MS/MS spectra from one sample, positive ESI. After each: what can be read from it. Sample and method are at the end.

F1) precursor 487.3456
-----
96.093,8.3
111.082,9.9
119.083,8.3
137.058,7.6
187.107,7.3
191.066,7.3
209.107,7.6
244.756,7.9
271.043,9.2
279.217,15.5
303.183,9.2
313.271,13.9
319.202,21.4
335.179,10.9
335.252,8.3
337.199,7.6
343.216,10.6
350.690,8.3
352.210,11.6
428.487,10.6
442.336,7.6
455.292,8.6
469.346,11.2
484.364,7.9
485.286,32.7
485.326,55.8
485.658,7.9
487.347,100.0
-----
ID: Ion formula probably C30H47O5+. This scan alone may not settle the call. RT 555 s.

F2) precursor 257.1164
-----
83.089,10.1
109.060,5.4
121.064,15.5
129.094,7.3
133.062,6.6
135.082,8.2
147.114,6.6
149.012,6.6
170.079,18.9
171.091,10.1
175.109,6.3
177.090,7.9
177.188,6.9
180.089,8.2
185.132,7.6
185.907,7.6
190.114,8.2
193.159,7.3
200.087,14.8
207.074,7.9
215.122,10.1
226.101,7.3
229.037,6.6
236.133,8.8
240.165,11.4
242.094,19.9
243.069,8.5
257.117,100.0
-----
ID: Ion formula probably C16H17O3+. RT 370 s.

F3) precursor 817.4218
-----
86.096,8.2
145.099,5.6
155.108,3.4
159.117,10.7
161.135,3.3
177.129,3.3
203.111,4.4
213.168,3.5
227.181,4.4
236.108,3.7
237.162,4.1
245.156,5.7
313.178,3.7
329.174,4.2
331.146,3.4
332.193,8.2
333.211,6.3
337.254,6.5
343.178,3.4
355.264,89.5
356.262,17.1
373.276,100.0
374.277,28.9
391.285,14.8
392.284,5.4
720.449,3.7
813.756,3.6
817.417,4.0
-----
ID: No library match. No formula scored well. By mass alone: 159.117 C12H15+, 86.096 C5H12N+. RT 288 s.

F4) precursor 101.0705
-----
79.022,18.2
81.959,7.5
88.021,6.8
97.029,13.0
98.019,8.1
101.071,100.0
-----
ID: Ion formula probably C4H9N2O+. RT 556 s.

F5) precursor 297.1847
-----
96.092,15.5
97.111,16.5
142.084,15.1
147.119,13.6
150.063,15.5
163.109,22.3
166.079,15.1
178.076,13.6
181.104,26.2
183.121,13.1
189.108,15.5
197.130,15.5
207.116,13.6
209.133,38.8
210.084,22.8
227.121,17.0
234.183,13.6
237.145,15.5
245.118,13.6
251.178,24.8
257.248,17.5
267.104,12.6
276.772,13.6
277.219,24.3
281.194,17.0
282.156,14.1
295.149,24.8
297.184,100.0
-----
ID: The ion is C20H25O2+. Much of the strong signal is not assigned to this ion. RT 294 s.

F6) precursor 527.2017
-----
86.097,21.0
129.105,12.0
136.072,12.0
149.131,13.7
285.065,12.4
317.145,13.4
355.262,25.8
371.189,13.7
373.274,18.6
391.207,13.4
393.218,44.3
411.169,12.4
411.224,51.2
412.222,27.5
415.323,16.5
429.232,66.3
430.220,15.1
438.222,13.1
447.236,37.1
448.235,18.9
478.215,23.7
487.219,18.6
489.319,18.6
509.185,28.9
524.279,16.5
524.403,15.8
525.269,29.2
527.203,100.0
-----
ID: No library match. No formula scored well. Mass differences fit HPO3 to 447.236. By mass alone: 86.097 C5H12N+. Possible markers: 86.097 (leucine or isoleucine immonium). RT 292 s.

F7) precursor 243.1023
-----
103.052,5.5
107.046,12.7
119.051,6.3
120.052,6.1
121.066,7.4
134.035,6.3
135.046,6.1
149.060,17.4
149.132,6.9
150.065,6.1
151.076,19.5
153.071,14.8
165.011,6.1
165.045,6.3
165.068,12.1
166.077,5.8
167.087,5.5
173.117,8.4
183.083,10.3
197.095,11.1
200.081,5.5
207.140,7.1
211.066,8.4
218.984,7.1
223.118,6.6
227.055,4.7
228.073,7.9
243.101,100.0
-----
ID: Likely formula C15H14O3 ([M+H]+, ion C15H15O3+). RT 288 s.

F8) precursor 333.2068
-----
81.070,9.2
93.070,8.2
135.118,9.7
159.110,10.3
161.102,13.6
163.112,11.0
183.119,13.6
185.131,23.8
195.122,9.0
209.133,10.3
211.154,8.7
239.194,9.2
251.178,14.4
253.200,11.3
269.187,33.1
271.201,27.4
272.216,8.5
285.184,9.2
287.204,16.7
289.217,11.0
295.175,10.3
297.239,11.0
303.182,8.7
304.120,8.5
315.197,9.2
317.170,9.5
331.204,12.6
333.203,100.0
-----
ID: Likely formula C20H28O4 ([M+H]+, ion C20H29O4+). RT 285 s.

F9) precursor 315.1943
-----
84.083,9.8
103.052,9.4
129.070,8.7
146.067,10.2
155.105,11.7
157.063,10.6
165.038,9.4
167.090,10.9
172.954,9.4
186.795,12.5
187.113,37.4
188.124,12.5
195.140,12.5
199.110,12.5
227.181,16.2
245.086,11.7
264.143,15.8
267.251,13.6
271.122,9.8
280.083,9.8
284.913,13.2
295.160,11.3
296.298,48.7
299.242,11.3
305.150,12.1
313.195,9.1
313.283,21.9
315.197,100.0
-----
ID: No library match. No formula scored well. By mass alone: 129.070 C10H9+. RT 433 s.

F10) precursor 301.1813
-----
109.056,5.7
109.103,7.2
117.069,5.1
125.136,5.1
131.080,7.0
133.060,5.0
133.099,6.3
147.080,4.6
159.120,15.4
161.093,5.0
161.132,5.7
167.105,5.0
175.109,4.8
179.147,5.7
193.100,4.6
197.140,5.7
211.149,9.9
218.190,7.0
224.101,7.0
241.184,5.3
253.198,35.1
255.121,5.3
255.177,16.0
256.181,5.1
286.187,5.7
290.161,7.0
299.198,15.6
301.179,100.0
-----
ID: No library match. No formula scored well. Mass differences fit CH2O2 to 255.177. By mass alone: 109.103 C8H13+. RT 370 s.

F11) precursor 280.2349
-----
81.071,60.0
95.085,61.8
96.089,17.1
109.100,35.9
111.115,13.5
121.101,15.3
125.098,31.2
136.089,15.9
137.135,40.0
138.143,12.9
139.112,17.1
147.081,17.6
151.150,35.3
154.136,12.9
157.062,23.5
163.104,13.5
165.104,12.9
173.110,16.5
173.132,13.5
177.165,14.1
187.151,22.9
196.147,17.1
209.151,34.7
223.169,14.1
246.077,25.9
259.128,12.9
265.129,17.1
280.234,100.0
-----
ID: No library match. No formula scored well. RT 344 s.

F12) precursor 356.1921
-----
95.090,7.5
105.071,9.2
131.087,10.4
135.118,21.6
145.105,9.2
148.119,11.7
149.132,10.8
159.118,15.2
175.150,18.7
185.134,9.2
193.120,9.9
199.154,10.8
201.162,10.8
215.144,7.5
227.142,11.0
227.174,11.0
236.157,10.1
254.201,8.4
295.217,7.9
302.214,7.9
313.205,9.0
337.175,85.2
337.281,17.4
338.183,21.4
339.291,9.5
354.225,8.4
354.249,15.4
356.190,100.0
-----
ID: Ion formula probably C15H26N5O5+. The call may need more than this one scan. Estimated probability 0.66. RT 308 s.
Peak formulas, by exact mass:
- 105.071: C8H9+
- 135.118: C10H15+
- 149.132: C11H17+
- 159.118: C12H15+ (loss of C3H11N5O5)
- 193.120: C7H17N2O4+ (loss of C8H9N3O)
- 199.154: C9H19N4O+ (loss of C6H7NO4)
- 338.183: C15H24N5O4+ (loss of H2O)
- 356.190: precursor

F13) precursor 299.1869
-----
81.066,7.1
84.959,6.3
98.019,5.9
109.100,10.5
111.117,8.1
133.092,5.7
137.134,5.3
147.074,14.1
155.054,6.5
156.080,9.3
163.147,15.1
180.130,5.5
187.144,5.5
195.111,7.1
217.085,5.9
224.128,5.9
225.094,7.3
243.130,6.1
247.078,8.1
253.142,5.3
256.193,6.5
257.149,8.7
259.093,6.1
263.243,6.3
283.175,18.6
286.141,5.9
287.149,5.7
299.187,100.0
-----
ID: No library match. No formula scored well. Mass differences fit C6H10O5 to 137.134. By mass alone: 137.134 C10H17+, 111.117 C8H15+. RT 328 s.

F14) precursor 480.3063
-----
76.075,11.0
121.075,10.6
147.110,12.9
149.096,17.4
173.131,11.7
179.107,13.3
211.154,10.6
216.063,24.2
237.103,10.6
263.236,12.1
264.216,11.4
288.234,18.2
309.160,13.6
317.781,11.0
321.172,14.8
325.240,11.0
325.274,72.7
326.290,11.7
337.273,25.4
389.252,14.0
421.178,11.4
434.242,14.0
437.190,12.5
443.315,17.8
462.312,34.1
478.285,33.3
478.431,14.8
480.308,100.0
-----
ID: Ion formula probably C23H47NO7P+. This scan alone may not settle the call. RT 443 s.

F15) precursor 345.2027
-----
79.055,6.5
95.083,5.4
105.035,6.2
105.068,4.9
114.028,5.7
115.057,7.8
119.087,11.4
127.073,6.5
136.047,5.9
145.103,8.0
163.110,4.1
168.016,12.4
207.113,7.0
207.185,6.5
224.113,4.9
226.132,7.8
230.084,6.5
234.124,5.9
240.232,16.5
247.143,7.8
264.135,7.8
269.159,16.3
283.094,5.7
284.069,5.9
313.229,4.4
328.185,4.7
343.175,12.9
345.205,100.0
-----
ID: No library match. No formula scored well. By mass alone: 119.087 C9H11+, 79.055 C6H7+. RT 342 s.

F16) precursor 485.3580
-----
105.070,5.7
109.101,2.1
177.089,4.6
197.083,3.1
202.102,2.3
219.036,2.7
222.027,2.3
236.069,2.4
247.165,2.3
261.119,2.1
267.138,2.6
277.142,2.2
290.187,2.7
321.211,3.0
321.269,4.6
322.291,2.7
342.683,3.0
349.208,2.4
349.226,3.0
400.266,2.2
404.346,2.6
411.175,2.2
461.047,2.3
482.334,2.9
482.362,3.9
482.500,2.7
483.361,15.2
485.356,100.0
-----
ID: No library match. No formula scored well. By mass alone: 109.101 C8H13+, 105.070 C8H9+. RT 584 s.

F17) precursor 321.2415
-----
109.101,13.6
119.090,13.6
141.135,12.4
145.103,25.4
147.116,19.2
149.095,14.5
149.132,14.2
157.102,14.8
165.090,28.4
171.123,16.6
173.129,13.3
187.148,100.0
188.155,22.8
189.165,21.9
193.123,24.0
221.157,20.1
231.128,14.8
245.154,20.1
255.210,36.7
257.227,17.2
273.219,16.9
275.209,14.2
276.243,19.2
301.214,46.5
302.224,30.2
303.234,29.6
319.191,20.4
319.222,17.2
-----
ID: Likely formula C20H32O3 ([M+H]+, ion C20H33O3+). Estimated probability 0.84. RT 333 s.
Peak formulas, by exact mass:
- 109.101: C8H13+
- 145.103: C11H13+ (loss of C9H20O3)
- 147.116: C11H15+ (loss of C9H18O3)
- 149.095: C10H13O+ (loss of C10H20O2)
- 149.132: C11H17+ (loss of C9H16O3)
- 157.102: C12H13+ (loss of C8H20O3)
- 165.090: C10H13O2+ (loss of C10H20O)
- 187.148: C14H19+ (loss of C6H14O3)
- 189.165: C14H21+ (loss of C6H12O3)
- 193.123: C12H17O2+ (loss of C8H16O)
- 255.210: C19H27+ (loss of CH6O3)
- 257.227: C19H29+ (loss of CH2O2 + H2O)
- 303.234: C20H31O2+ (loss of H2O)

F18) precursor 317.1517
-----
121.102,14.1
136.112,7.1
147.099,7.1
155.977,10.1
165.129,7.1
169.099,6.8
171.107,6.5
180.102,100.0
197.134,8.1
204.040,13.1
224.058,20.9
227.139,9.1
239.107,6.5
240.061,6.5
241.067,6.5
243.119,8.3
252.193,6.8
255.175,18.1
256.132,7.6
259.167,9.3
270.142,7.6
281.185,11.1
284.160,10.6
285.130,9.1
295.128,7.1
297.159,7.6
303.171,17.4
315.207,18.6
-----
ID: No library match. No formula scored well. By mass alone: 136.112 C9H14N+, 121.102 C9H13+. RT 351 s.

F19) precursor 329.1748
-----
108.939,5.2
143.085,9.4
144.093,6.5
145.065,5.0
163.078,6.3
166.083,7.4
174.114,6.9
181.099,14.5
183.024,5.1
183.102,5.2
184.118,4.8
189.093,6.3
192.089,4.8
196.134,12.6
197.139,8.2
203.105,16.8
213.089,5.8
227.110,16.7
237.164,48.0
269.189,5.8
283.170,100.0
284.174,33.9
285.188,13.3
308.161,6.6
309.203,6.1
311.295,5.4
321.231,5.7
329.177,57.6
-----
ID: Likely formula C20H24O4 ([M+H]+, ion C20H25O4+). Estimated probability 0.84. RT 288 s.
Peak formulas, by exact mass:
- 143.085: C11H11+ (loss of C9H14O4)
- 145.065: C10H9O+ (loss of C10H16O3)
- 183.102: C10H15O3+ (loss of C10H10O)
- 189.093: C12H13O2+ (loss of C8H12O2)
- 237.164: C18H21+ (loss of C2H4O4)
- 283.170: C19H23O2+ (loss of CH2O2)
- 285.188: C19H25O2+ (loss of CO2)
- 329.177: precursor

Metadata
Source: Mus musculus
Instrument: maXis
Preparation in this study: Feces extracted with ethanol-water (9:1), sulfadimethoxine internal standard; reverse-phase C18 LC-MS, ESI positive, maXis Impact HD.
Material: feces
Genotype: Cd8a knockout
Strain: FVB
Time: 5 months
Antibiotics: none
Method: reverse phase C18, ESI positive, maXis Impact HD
Extract: ethanol-water (9:1)
Treatment: high-fat diet
Health: FVB NASH driven HCC, CD8ko
Title: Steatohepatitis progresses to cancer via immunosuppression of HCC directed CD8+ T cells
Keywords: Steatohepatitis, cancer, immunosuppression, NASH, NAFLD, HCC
